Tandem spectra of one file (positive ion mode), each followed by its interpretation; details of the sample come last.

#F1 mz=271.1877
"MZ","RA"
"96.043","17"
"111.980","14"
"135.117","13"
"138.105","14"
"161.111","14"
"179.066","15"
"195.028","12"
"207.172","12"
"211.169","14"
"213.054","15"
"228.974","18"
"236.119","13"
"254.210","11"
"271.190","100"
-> Precursor loses C2H4O2 to 211.169, CH2O2 + H2O to 207.172. Retention 4.4 min.

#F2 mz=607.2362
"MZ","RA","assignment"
"181.054","6",""
"265.105","5",""
"267.162","5",""
"291.119","10",""
"292.098","5",""
"293.121","6",""
"296.083","5",""
"324.145","6",""
"337.097","11","C9H21O13+"
"365.025","6",""
"365.137","23","C20H22NaO5+"
"366.141","17",""
"605.220","31",""
"607.239","100","C28H40NaO13+ precursor"
-> Ion C28H40NaO13+, likely [M+Na]+ of C28H40O13; structure open. This ion alone may not settle the call. Retention 2.8 min.

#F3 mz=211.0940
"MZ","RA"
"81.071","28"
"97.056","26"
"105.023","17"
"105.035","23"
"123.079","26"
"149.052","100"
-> Tentative composition C11H15O4+. This scan alone may not settle the call. Some main peaks are unassigned, so the spectrum may be mixed. Retention 7.6 min.

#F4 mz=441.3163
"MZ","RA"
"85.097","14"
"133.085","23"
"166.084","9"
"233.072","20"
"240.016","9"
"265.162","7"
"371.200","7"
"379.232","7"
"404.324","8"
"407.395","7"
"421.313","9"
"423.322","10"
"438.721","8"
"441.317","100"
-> Precursor loses HF to 421.313. Retention 6.4 min.

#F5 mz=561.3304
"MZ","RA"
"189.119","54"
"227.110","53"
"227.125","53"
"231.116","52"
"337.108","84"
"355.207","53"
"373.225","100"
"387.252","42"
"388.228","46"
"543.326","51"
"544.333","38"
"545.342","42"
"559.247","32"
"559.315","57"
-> Tentative composition C28H49O11+. This scan alone may not settle the call. Some main peaks are unassigned, so the spectrum may be mixed. Retention 5.0 min.

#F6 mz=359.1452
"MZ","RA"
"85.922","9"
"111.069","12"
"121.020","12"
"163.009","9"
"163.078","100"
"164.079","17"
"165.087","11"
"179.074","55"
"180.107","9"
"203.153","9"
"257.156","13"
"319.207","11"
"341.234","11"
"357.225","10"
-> Ion formula C20H23O6+; adduct and structure open. This scan alone may not settle the call. Some main peaks are unassigned, so the spectrum may be mixed. Retention 5.3 min.

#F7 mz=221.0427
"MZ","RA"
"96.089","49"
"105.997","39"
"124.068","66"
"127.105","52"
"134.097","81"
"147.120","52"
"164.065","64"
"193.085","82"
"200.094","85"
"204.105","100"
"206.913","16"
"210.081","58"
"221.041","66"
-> Ion formula C9H10NaO5+; adduct and structure open. This ion alone may not settle the call. Some main peaks are unassigned, so the spectrum may be mixed. Retention 2.3 min.

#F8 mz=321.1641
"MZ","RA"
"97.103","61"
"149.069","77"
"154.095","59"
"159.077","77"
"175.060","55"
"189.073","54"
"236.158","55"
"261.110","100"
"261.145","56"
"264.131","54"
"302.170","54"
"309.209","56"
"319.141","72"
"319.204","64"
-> Precursor loses C2H4O2 to 261.145. By mass alone: 97.103 C7H13+. Retention 3.8 min.

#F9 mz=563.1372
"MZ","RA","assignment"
"123.047","6",""
"181.050","12","C9H9O4+"
"182.058","6",""
"221.043","6",""
"233.080","6",""
"251.123","7","C12H20NaO4+"
"337.095","15",""
"365.049","6",""
"365.082","16",""
"365.144","10",""
"385.049","5",""
"530.223","6",""
"561.192","8",""
"563.135","100","C24H28NaO14+ precursor"
-> Tentative composition C24H28NaO14+. Retention 2.7 min.

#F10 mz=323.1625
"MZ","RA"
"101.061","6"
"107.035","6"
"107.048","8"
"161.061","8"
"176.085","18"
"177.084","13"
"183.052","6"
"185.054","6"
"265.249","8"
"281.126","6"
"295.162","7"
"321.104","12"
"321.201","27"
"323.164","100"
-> Tentative composition C16H23N2O5+. This spectrum alone may not be enough to confirm it. Retention 5.3 min.

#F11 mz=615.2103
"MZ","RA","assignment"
"137.065","4",""
"151.016","2",""
"151.039","3",""
"181.049","100","C9H9O4+"
"182.055","5",""
"199.059","9","C9H11O5+"
"283.086","3",""
"295.082","3",""
"313.089","12",""
"325.095","7","C15H17O8+"
"326.100","3",""
"343.104","15","C15H19O9+"
"613.277","2",""
"613.347","7",""
-> Tentative composition C31H35O13+. This scan alone may not settle the call. Retention 2.9 min.

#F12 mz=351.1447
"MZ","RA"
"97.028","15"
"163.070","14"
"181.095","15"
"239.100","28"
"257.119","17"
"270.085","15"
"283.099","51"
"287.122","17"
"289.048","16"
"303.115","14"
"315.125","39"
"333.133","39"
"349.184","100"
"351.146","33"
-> Precursor loses H2O to 333.133, 2 H2O to 315.125. Retention 2.4 min.

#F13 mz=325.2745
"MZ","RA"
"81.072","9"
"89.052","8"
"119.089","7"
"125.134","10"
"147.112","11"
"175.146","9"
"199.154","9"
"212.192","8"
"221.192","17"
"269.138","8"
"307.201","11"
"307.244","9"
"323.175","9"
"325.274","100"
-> Tentative composition C20H37O3+. This scan alone may not settle the call. Retention 7.2 min.

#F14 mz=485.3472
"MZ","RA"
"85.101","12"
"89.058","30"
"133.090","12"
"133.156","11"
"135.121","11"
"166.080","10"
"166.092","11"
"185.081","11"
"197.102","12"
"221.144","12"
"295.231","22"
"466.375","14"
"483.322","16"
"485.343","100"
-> By mass alone: 89.058 C4H9O2+, 85.101 C6H13+. Possible markers: 89.058 (polyethylene glycol unit). Retention 6.4 min.

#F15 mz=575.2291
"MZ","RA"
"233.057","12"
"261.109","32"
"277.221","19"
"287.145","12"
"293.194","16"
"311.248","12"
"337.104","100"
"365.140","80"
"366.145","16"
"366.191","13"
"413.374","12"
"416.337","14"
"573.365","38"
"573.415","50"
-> Tentative composition C31H36NaO9+. This scan alone may not settle the call. Retention 7.5 min.

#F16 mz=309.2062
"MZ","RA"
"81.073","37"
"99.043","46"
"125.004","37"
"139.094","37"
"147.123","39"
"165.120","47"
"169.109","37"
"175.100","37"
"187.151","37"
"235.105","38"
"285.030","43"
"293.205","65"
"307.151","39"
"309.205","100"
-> Tentative composition C18H29O4+. This scan alone may not settle the call. Some main peaks are unassigned, so the spectrum may be mixed. Retention 3.6 min.

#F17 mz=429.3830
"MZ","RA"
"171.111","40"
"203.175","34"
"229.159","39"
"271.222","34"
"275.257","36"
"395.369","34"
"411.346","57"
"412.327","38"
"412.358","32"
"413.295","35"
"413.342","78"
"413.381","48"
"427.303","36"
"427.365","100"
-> Precursor loses NH3 to 412.358. Retention 7.9 min.

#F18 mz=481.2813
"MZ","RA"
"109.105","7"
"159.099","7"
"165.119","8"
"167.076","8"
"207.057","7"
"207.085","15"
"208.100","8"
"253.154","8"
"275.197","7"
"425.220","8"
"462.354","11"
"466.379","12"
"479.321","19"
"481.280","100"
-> Tentative composition C24H42NaO8+. This ion alone may not settle the call. Retention 7.4 min.

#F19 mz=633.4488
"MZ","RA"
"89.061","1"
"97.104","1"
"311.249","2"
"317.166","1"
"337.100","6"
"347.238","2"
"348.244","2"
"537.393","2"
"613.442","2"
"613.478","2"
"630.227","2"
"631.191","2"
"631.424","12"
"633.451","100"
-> Precursor loses HF to 613.442. By mass alone: 89.061 C4H9O2+. Retention 6.9 min.

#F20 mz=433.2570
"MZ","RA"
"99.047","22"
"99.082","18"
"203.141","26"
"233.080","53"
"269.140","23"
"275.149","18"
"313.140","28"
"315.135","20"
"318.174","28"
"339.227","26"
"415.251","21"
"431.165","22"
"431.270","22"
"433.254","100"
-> Precursor loses H2O to 415.251. By mass alone: 99.082 C6H11O+. Retention 4.8 min.

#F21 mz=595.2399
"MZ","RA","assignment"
"151.039","72","C8H7O3+"
"169.035","15","C4H9O7+"
"169.052","20",""
"193.078","18",""
"265.145","73","C15H21O4+"
"266.146","16",""
"281.181","16",""
"283.149","12","C22H19+"
"295.079","12",""
"313.049","13",""
"313.089","100",""
"337.101","19","C9H21O13+"
"365.131","18","C11H25O13+"
"421.157","17",""
-> Tentative composition C29H39O13+. Retention 3.4 min.
Candidates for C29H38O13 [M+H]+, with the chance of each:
- COc1cc(C(=O)OCC2OC(OC3CC4(C)COC(C)(C3)C4(O)C=CC(C)=CC(=O)O)C(O)C(O)C2O)ccc1O, p=29%
- something else, p=71%

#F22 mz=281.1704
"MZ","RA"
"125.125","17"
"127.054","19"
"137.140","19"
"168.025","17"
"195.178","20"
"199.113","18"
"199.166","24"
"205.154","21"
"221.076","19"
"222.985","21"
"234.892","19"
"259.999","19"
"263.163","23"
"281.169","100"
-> Not annotated. Retention 4.5 min.

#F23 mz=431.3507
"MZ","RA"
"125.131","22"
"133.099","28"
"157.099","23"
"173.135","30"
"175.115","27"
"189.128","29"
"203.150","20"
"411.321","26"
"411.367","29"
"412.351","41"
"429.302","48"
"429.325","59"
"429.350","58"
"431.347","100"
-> By mass alone: 125.131 C9H17+. Retention 7.4 min.

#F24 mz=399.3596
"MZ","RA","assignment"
"149.067","6",""
"163.064","4",""
"163.147","5","C12H19+"
"227.184","6",""
"231.065","5",""
"240.241","4",""
"247.090","5",""
"268.247","4",""
"296.295","100","C19H38NO+"
"297.292","14","C18H37N2O+"
"334.914","4",""
"337.043","4",""
"397.300","5",""
"399.355","29","C23H47N2O3+ precursor"
-> Tentative composition C23H47N2O3+. Retention 5.8 min.
Candidates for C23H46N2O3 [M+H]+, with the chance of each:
- pendecamaine, CCCCCCCCCCCCCCCC(=O)NCCC[N+](C)(C)CC(=O)[O-], p=50%
- something else, p=50%

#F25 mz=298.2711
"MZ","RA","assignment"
"95.085","10","C7H11+"
"99.114","3",""
"103.071","3",""
"105.041","3",""
"137.131","5","C10H17+"
"139.148","5","C10H19+"
"149.116","2",""
"239.234","38",""
"240.237","5",""
"257.175","3",""
"257.246","100","C16H33O2+ (C2H3N lost)"
"258.252","20",""
"275.258","20",""
"276.259","4",""
-> Tentative composition C18H36NO2+. This scan alone may not settle the call. Retention 7.6 min.

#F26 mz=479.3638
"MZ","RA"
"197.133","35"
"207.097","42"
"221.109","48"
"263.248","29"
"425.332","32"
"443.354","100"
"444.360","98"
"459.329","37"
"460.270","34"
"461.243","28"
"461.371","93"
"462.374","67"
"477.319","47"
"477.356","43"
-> Precursor loses 3 H2O to 425.332. Retention 7.3 min.

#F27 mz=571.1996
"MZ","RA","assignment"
"167.068","7",""
"181.048","100","C9H9O4+"
"182.047","10",""
"199.058","12",""
"223.098","7","C12H15O4+"
"235.087","7",""
"257.125","11","C9H21O8+"
"267.162","6","C15H23O4+"
"319.105","9","C13H19O9+"
"337.105","20",""
"343.107","19",""
"344.103","10",""
"365.125","18","C18H21O8+"
"569.193","10",""
-> Ion C26H35O14+, likely [M+H]+ of C26H34O14; structure open. Class: Tannins. This scan alone may not settle the call. Retention 2.7 min.

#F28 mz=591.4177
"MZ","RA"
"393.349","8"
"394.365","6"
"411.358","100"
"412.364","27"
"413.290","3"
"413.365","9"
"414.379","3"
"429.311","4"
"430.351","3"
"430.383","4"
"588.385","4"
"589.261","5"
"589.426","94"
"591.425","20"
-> Tentative composition C35H59O7+. Retention 7.2 min.

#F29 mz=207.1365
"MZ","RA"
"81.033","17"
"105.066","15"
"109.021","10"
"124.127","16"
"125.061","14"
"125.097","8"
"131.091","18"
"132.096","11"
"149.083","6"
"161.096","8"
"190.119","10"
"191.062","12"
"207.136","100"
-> Tentative composition C13H19O2+. This scan alone may not settle the call. Retention 2.3 min.

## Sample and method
Organism: Homo sapiens
MS platform: maXis
Method: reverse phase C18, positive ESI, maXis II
Clinical group: deceased
Material: skin swab
Treatment: decomposition of donor body outdoors
Extract: 80% methanol
Project: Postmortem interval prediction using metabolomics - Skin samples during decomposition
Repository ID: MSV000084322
